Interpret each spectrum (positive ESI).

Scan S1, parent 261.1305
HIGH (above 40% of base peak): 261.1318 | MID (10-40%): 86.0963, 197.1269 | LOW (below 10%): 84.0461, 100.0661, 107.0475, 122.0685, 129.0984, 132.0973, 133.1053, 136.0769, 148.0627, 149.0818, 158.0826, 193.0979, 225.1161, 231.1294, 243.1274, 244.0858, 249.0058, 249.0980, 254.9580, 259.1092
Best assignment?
Low-mass fragments fit 86.0963 C5H12N+, 84.0461 C4H6NO+. Commonly read as 86.0963 (leucine or isoleucine immonium), 84.0461 (glutamate or glutamine fragment), though other structures fit. RT = 59 s

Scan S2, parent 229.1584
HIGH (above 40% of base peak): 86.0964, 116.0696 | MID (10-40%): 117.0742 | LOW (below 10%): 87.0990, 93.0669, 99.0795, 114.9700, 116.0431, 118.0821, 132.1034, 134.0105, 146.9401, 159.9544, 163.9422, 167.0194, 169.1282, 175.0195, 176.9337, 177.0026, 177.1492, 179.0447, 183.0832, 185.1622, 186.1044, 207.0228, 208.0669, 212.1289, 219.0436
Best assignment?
Not annotated. RT = 56 s

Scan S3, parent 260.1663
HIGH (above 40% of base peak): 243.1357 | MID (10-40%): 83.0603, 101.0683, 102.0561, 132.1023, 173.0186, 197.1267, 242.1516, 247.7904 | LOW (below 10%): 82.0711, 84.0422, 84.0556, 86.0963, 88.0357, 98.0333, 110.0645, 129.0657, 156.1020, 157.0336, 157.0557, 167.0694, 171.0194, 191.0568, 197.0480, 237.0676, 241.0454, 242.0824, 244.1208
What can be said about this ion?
Ion formula probably C16H22NO2+. This scan alone may not settle the call. Estimated probability 0.84. RT = 38 s.
Peaks:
  m/z 243.1357 C16H19O2+
  m/z 242.1516 C16H20NO+
  m/z 156.1020 C8H14NO2+
  m/z 132.1023 C6H14NO2+
  m/z 102.0561 C4H8NO2+
  m/z 86.0963 C5H12N+

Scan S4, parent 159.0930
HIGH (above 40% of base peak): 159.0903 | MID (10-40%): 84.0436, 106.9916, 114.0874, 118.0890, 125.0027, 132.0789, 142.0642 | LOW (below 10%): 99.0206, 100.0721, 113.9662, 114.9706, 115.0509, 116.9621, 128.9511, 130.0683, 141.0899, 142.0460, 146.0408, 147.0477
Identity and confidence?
Ion formula C10H11N2+; adduct and structure open. This scan alone may not settle the call. RT = 61 s

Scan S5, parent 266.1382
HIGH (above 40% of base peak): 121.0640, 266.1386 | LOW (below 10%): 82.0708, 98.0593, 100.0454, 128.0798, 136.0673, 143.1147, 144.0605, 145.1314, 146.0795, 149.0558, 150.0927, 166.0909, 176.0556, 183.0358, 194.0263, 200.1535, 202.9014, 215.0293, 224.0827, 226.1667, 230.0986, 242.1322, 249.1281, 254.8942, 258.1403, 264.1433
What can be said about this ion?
Ion formula C14H20NO4+; adduct and structure open. This scan alone may not settle the call. Estimated probability 0.96. RT = 35 s.
Peaks:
  m/z 266.1386 C14H20NO4+ (precursor)
  m/z 150.0927 C9H12NO+
  m/z 146.0795 C6H12NO3+
  m/z 121.0640 C8H9O+
  m/z 98.0593 C5H8NO+

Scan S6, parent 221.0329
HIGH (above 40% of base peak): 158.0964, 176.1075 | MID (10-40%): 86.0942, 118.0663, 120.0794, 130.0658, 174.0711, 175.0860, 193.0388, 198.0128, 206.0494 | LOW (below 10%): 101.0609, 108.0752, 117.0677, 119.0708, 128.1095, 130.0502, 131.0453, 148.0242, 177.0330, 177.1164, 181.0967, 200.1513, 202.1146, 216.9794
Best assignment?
Neutral losses: CO to 193.0388. RT = 43 s

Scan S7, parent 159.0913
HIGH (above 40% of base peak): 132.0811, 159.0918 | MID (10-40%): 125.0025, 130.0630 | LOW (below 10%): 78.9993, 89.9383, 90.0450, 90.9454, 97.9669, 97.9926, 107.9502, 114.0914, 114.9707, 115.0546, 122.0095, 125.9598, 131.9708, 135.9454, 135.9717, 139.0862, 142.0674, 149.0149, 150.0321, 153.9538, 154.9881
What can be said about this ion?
Ion formula C10H11N2+; adduct and structure open. This scan alone may not settle the call. RT = 54 s

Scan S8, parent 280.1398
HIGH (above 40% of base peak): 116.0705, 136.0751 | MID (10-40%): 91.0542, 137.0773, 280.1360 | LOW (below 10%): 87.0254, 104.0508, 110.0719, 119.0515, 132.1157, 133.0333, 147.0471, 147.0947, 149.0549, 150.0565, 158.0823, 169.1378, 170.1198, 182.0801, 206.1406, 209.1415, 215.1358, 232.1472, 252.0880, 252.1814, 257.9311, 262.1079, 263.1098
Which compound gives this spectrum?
Low-mass fragments fit 116.0705 C5H10NO2+. Candidate ion formulas, none certain: C12H26NO2S2+ 0.21. RT = 42 s

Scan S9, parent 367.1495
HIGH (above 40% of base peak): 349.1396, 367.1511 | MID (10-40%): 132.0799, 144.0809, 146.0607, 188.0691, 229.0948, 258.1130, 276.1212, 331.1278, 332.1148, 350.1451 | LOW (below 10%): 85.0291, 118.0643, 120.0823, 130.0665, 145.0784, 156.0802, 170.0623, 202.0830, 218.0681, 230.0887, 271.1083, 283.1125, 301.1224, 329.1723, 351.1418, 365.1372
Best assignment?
Ion formula probably C17H23N2O7+. Estimated probability 0.80. RT = 50 s.
Ranked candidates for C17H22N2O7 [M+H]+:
  1-beta-D-Glucopyranosyl-L-tryptophan, NC(Cc1cn(C2OC(CO)C(O)C(O)C2O)c2ccccc12)C(=O)O (0.15)
  O=C(O)C(Cc1c[nH]c2ccccc12)NCC1(O)OCC(O)C(O)C1O (0.05)
  none of these (0.80)
Peaks:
  m/z 367.1511 C17H23N2O7+ (precursor)
  m/z 349.1396 C17H21N2O6+
  m/z 332.1148 C17H18NO6+
  m/z 331.1278 C17H19N2O5+
  m/z 276.1212 C15H18NO4+
  m/z 271.1083 C15H15N2O3+
  m/z 258.1130 C15H16NO3+
  m/z 188.0691 C11H10NO2+
  m/z 156.0802 C11H10N+
  m/z 146.0607 C9H8NO+
  m/z 144.0809 C10H10N+
  m/z 132.0799 C9H10N+
  m/z 130.0665 C9H8N+
  m/z 118.0643 C8H8N+
  m/z 85.0291 C4H5O2+

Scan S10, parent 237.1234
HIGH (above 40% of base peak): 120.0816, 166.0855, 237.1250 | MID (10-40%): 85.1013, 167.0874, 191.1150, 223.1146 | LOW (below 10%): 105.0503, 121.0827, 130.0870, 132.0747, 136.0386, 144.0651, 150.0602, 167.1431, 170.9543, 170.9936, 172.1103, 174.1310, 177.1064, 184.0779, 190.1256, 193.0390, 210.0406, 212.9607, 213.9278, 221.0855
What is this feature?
[M+H]+ of C12H16N2O3; a weak lead is Ala-phe, CC(N)C(=O)NC(Cc1ccccc1)C(=O)O or something close to it. Class: Carboxylic acids and derivatives. Estimated probability 0.59. RT = 58 s.
Ranked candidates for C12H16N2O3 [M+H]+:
  Ala-phe, CC(N)C(=O)NC(Cc1ccccc1)C(=O)O (0.47)
  beta-Ala-Phe, NCCC(=O)NC(Cc1ccccc1)C(=O)O (0.23)
  2-(ethylcarbamoylamino)-3-phenylpropanoic acid, CCNC(=O)NC(Cc1ccccc1)C(=O)O (0.06)
  none of these (0.24)
Peaks:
  m/z 237.1250 C12H17N2O3+ (precursor)
  m/z 166.0855 C9H12NO2+
  m/z 144.0651 C6H10NO3+
  m/z 136.0386 C7H6NO2+
  m/z 130.0870 C6H12NO2+
  m/z 120.0816 C8H10N+
  m/z 85.1013 C6H13+

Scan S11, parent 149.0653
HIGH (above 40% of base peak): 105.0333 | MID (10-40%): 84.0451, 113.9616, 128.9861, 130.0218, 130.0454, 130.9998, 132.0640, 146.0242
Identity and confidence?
Low-mass fragments fit 132.0640 C5H10NO3+. RT = 48 s

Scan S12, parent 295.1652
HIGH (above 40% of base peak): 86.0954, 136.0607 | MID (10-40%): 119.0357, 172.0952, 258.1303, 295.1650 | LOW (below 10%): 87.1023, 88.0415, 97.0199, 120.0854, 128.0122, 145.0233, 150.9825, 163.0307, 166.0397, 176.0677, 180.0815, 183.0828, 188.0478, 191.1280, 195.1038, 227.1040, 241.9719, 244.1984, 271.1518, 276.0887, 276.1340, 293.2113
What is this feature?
Ion formula probably C15H23N2O4+. This ion alone may not settle the call. Estimated probability 0.53. RT = 66 s.
Peaks:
  m/z 295.1650 C15H23N2O4+ (precursor)
  m/z 227.1040 C10H15N2O4+
  m/z 191.1280 C9H19O4+
  m/z 180.0815 C13H10N+
  m/z 172.0952 C8H14NO3+
  m/z 145.0233 C4H5N2O4+
  m/z 136.0607 C4H10NO4+
  m/z 86.0954 C5H12N+

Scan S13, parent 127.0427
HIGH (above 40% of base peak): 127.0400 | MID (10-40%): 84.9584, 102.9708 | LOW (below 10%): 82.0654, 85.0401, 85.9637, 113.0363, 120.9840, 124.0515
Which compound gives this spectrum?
Reads as inorganic or metal-containing ion. Estimated probability 0.80. RT = 47 s

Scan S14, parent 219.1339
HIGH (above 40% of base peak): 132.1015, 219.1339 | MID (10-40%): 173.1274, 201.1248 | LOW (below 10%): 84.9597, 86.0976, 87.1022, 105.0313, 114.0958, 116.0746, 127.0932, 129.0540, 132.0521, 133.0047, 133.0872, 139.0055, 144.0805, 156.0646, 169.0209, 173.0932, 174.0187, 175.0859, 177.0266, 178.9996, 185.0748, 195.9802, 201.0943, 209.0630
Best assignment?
[M+H]+ of C9H18N2O4; probably Serylleucine, CC(C)CC(NC(=O)C(N)CO)C(=O)O or a near isomer. Class: Carboxylic acids and derivatives. Estimated probability 0.76. RT = 35 s.
Ranked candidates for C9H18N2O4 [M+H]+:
  Serylleucine, CC(C)CC(NC(=O)C(N)CO)C(=O)O (0.48)
  CC(C)CC(NC(=O)C(O)CN)C(=O)O (0.06)
  none of these (0.46)
Peaks:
  m/z 219.1339 C9H19N2O4+ (precursor)
  m/z 201.1248 C9H17N2O3+
  m/z 173.1274 C8H17N2O2+
  m/z 173.0932 C7H13N2O3+
  m/z 156.0646 C7H10NO3+
  m/z 133.0872 C6H13O3+
  m/z 132.1015 C6H14NO2+
  m/z 129.0540 C6H9O3+
  m/z 86.0976 C5H12N+

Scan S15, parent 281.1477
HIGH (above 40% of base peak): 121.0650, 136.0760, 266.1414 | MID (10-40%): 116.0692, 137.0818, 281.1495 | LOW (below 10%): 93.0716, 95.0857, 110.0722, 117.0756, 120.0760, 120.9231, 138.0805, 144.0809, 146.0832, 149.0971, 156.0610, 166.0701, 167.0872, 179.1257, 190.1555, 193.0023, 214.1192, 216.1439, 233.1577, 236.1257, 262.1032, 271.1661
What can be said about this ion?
[M+H]+ of C14H20N2O4; a weak lead is Tyrosyl-Valine, CC(C)C(NC(=O)C(N)Cc1ccc(O)cc1)C(=O)O or something close to it. This scan alone may not settle the call. Estimated probability 0.58. RT = 36 s.
Ranked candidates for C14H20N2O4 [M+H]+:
  Tyrosyl-Valine, CC(C)C(NC(=O)C(N)Cc1ccc(O)cc1)C(=O)O (0.30)
  CCCC(NC(=O)C(N)Cc1ccc(O)cc1)C(=O)O (in silico) (0.04)
  none of these (0.66)
Peaks:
  m/z 281.1495 C14H21N2O4+ (precursor)
  m/z 236.1257 C13H18NO3+
  m/z 167.0872 C13H11+
  m/z 149.0971 C10H13O+
  m/z 144.0809 C10H10N+
  m/z 136.0760 C8H10NO+
  m/z 121.0650 C8H9O+
  m/z 116.0692 C5H10NO2+
  m/z 95.0857 C7H11+
  m/z 93.0716 C7H9+

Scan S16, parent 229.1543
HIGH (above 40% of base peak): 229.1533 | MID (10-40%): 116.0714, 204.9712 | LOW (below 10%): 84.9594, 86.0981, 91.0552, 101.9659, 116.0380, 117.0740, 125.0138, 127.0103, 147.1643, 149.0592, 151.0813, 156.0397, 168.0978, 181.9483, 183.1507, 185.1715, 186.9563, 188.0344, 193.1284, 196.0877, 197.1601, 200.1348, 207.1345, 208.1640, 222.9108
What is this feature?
Ion formula C11H21N2O3+; adduct and structure open. This scan alone may not settle the call. RT = 41 s

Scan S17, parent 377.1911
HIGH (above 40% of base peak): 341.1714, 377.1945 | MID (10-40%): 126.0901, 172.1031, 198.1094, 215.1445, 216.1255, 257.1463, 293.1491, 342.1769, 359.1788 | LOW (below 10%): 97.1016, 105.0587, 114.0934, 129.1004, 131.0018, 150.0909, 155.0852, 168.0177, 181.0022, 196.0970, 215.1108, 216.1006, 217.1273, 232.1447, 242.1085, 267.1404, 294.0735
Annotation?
Ion formula probably C16H29N2O8+. This spectrum alone may not be enough to confirm it. Estimated probability 0.55. RT = 39 s.
Peaks:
  m/z 377.1945 C16H29N2O8+ (precursor)
  m/z 359.1788 C16H27N2O7+
  m/z 341.1714 C16H25N2O6+
  m/z 293.1491 C15H21N2O4+
  m/z 216.1006 C13H14NO2+
  m/z 215.1445 C15H19O+
  m/z 196.0970 C10H14NO3+
  m/z 155.0852 C12H11+
  m/z 150.0909 C9H12NO+
  m/z 126.0901 C7H12NO+
  m/z 97.1016 C7H13+

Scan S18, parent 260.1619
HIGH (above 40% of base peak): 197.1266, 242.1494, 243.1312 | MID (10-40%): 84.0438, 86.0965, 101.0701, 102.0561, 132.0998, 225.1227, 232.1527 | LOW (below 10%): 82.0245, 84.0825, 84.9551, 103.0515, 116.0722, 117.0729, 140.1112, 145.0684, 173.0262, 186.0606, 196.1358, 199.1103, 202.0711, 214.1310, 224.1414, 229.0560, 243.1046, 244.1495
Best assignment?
Likely formula C11H21N3O4 ([M+H]+, ion C11H22N3O4+). Class: Carboxylic acids and derivatives. Estimated probability 0.76. RT = 36 s.
Peaks:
  m/z 242.1494 C11H20N3O3+
  m/z 225.1227 C11H17N2O3+
  m/z 224.1414 C11H18N3O2+
  m/z 197.1266 C10H17N2O2+
  m/z 116.0722 C5H10NO2+
  m/z 103.0515 C3H7N2O2+
  m/z 102.0561 C4H8NO2+
  m/z 101.0701 C4H9N2O+
  m/z 86.0965 C5H12N+
  m/z 84.0825 C5H10N+
  m/z 84.0438 C4H6NO+

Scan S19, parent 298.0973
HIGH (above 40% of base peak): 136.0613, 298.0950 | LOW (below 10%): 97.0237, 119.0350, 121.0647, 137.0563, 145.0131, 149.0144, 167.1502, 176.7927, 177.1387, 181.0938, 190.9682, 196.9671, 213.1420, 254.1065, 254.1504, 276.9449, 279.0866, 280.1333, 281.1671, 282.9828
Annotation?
[M+H]+ of C11H15N5O3S; a weak lead is 5'-methylthioadenosine, CSCC1OC(n2cnc3c(N)ncnc32)C(O)C1O or something close to it. Estimated probability 0.58. RT = 61 s.
Ranked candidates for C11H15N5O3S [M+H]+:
  5'-methylthioadenosine, CSCC1OC(n2cnc3c(N)ncnc32)C(O)C1O (0.23)
  CSC1C(O)C(CO)OC1n1cnc2c(N)ncnc21 (0.10)
  CC1(n2cnc3c(N)ncnc32)OC(CO)C(O)C1S (0.06)
  CSC1C(CO)OC(n2cnc3c(N)ncnc32)C1O (0.06)
  2-(6-aminopurin-9-yl)-5-(1-sulfanylethyl)oxolane-3,4-diol, CC(S)C1OC(n2cnc3c(N)ncnc32)C(O)C1O (0.04)
  none of these (0.51)
Peaks:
  m/z 298.0950 C11H16N5O3S+ (precursor)
  m/z 136.0613 C5H6N5+

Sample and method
Source: Homo sapiens
Mass spectrometer: impact
Material: feces
Method: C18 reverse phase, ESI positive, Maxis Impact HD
Time: day 2
Clinical group: healthy
Extract: ethanol-water (9:1)
Data set: Malawi Legume Study
MassIVE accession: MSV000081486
